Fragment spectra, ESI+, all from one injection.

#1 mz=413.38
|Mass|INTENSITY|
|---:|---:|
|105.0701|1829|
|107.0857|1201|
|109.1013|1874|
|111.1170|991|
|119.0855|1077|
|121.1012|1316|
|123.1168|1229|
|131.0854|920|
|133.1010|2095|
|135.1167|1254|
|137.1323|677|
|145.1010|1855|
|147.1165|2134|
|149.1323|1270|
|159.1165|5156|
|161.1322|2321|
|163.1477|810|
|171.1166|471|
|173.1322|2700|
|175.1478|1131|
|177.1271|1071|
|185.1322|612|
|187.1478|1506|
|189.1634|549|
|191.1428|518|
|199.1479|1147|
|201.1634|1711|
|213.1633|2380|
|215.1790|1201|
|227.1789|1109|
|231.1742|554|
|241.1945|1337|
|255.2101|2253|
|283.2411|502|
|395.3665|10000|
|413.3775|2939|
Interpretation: By mass alone: 173.1322 C13H17+, 163.1477 C12H19+, 161.1322 C12H17+, 159.1165 C12H15+, 149.1323 C11H17+, 147.1165 C11H15+, 145.1010 C11H13+, 137.1323 C10H17+, 135.1167 C10H15+, 133.1010 C10H13+, 131.0854 C10H11+, 123.1168 C9H15+, 119.0855 C9H11+, 111.1170 C8H15+, 109.1013 C8H13+, 107.0857 C8H11+, 105.0701 C8H9+. tR 368 s.

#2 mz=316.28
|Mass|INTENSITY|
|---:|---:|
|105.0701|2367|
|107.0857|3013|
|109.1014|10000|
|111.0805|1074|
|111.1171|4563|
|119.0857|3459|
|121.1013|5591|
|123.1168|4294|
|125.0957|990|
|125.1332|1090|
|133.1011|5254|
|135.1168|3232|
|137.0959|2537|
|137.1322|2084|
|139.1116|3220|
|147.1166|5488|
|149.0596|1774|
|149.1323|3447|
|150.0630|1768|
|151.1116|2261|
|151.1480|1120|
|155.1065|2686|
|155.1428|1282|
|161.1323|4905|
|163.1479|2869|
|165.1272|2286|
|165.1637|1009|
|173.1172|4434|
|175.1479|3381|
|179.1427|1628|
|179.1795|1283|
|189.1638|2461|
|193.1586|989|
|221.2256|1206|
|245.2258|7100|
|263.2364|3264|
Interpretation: By mass alone: 111.1171 C8H15+, 111.0805 C7H11O+, 109.1014 C8H13+, 107.0857 C8H11+, 105.0701 C8H9+. tR 368 s.

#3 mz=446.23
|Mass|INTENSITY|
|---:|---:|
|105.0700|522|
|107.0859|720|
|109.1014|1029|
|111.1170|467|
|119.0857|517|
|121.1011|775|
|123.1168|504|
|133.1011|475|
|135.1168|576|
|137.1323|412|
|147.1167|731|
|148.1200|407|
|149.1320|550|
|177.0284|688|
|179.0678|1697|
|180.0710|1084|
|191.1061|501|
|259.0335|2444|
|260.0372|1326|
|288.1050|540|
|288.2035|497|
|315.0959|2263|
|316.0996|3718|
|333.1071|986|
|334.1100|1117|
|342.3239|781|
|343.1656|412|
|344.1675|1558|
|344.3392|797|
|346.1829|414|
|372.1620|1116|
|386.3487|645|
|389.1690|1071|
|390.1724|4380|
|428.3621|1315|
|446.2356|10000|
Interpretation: By mass alone: 149.1320 C11H17+, 147.1167 C11H15+, 137.1323 C10H17+, 135.1168 C10H15+, 133.1011 C10H13+, 123.1168 C9H15+, 119.0857 C9H11+, 111.1170 C8H15+, 109.1014 C8H13+, 107.0859 C8H11+, 105.0700 C8H9+. tR 368 s.

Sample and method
Listed for the study as a whole: Homo sapiens, Felis catus
MS platform: qExactive
Method: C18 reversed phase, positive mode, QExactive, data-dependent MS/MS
Extract: 70% methanol swab extract
Title: Fermentation Festival Samples GNPS
Accession: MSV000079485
